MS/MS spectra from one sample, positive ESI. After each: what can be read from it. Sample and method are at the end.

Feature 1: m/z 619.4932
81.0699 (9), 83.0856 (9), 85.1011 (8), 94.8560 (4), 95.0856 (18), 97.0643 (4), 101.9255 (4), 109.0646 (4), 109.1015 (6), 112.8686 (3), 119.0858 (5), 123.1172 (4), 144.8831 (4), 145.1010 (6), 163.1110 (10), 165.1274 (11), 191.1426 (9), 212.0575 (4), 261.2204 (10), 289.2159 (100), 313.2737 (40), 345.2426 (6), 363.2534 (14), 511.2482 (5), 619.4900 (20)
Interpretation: Ion formula probably C38H67O6+. It comes off at 10.5 min.
Peaks: m/z 81.0699 C6H9+; m/z 83.0856 C6H11+; m/z 85.1011 C6H13+; m/z 95.0856 C7H11+; m/z 109.1015 C8H13+; m/z 119.0858 C9H11+; m/z 145.1010 C11H13+; m/z 163.1110 C11H15O+; m/z 165.1274 C11H17O+; m/z 191.1426 C13H19O+; m/z 261.2204 C18H29O+; m/z 289.2159 C19H29O2+; m/z 313.2737 C19H37O3+; m/z 345.2426 C22H33O3+; m/z 363.2534 C22H35O4+; m/z 619.4900 precursor

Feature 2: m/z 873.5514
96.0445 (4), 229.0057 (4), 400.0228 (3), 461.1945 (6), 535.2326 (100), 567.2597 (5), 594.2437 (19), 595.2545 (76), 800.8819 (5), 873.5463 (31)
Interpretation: Likely formula C54H72N4O6 ([M+H]+, ion C54H73N4O6+). It comes off at 10.2 min.
Ranked candidates for C54H72N4O6 [M+H]+: CCC1=C(C)c2cc3[nH]c(cc4nc(c5c6[nH]c(cc1n2)c(C)c6C(=O)C5C(=O)OC)C(CCC(=O)OCC=C(C)CCCC(C)CCCC(C)CCCC(C)C)C4C)c(C)c3C=O 0.30; C=CC1=C(C)C2=NC1=CC1=NC(=CC3=C(C)C4=C(O)C(O)(C(=O)OC)C(=C5NC(=C2)CC5CCC(=O)OCC=C(C)CCCC(C)CCCC(C)CCCC(C)C)C4=N3)C(CC)=C1C 0.05; other 0.65
Peaks: m/z 461.1945 C28H29O6+; m/z 535.2326 C32H31N4O4+; m/z 567.2597 C33H35N4O5+; m/z 595.2545 C34H35N4O6+; m/z 873.5463 precursor

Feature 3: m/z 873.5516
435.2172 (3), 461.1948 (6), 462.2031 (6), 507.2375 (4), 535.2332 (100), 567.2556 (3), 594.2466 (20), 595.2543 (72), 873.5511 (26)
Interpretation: Likely formula C54H72N4O6 ([M+H]+, ion C54H73N4O6+). Likely class: Tetrapyrroles and derivatives. It comes off at 10.1 min.
Ranked candidates for C54H72N4O6 [M+H]+: CCC1=C(C)c2cc3[nH]c(cc4nc(c5c6[nH]c(cc1n2)c(C)c6C(=O)C5C(=O)OC)C(CCC(=O)OCC=C(C)CCCC(C)CCCC(C)CCCC(C)C)C4C)c(C)c3C=O 0.30; C=CC1=C(C)C2=NC1=CC1=NC(=CC3=C(C)C4=C(O)C(O)(C(=O)OC)C(=C5NC(=C2)CC5CCC(=O)OCC=C(C)CCCC(C)CCCC(C)CCCC(C)C)C4=N3)C(CC)=C1C 0.05; other 0.65
Peaks: m/z 462.2031 C26H28N3O5+; m/z 507.2375 C31H31N4O3+; m/z 535.2332 C32H31N4O4+; m/z 594.2466 C34H34N4O6+•; m/z 595.2543 C34H35N4O6+; m/z 873.5511 precursor

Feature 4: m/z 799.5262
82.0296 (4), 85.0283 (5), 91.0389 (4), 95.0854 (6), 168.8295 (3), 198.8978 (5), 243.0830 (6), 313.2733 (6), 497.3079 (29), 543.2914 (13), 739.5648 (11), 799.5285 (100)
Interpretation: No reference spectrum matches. No confident formula. Low-mass fragments fit 95.0854 C7H11+, 91.0389 C3H7O3+, 85.0283 C4H5O2+. It comes off at 10.5 min.

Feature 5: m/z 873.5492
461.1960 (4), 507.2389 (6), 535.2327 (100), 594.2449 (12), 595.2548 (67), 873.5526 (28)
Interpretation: Likely formula C54H72N4O6 ([M+H]+, ion C54H73N4O6+). Likely class: Tetrapyrroles and derivatives. It comes off at 10.2 min.
Ranked candidates for C54H72N4O6 [M+H]+: CCC1=C(C)c2cc3[nH]c(cc4nc(c5c6[nH]c(cc1n2)c(C)c6C(=O)C5C(=O)OC)C(CCC(=O)OCC=C(C)CCCC(C)CCCC(C)CCCC(C)C)C4C)c(C)c3C=O 0.30; C=CC1=C(C)C2=NC1=CC1=NC(=CC3=C(C)C4=C(O)C(O)(C(=O)OC)C(=C5NC(=C2)CC5CCC(=O)OCC=C(C)CCCC(C)CCCC(C)CCCC(C)C)C4=N3)C(CC)=C1C 0.05; other 0.65
Peaks: m/z 507.2389 C31H31N4O3+; m/z 535.2327 C32H31N4O4+; m/z 594.2449 C34H34N4O6+•; m/z 595.2548 C34H35N4O6+; m/z 873.5526 precursor

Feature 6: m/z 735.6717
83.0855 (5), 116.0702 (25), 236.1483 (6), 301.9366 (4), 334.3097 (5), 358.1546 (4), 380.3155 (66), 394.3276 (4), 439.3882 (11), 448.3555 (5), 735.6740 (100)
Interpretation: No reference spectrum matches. Formula candidates: C44H87N4O4+ 0.10. Low-mass fragments fit 116.0702 C5H10NO2+, 83.0855 C6H11+. It comes off at 11.0 min.

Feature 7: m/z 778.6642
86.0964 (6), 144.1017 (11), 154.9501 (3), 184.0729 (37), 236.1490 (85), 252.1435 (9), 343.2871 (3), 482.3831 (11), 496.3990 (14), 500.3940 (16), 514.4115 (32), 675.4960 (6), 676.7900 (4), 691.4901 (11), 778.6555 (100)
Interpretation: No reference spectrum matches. No confident formula. Low-mass fragments fit 144.1017 C7H14NO2+, 86.0964 C5H12N+. It comes off at 10.1 min.

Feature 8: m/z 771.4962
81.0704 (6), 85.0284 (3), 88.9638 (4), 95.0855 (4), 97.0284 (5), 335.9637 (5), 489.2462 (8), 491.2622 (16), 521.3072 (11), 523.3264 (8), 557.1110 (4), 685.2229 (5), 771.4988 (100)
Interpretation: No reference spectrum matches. No confident formula. Low-mass fragments fit 97.0284 C5H5O2+, 95.0855 C7H11+, 85.0284 C4H5O2+, 81.0704 C6H9+. It comes off at 10.0 min.

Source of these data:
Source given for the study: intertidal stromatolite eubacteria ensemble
Instrument: Q Exactive
Preparation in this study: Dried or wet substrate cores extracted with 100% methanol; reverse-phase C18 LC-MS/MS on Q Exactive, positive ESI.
Extract: methanol (100%)
Material: stromatolite substrate core
Method: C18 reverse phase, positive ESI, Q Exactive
Time: day 2
Core depth: top
Setting: Middle of pool
Title: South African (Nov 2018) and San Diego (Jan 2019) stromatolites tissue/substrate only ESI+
